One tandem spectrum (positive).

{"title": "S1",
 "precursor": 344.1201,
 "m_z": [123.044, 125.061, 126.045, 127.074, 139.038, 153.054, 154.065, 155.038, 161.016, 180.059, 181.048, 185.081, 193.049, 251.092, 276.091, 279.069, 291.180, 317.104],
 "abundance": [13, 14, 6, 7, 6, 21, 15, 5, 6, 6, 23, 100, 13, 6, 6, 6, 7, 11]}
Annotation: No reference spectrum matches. Formula: undetermined. Elutes at 1.7 min.
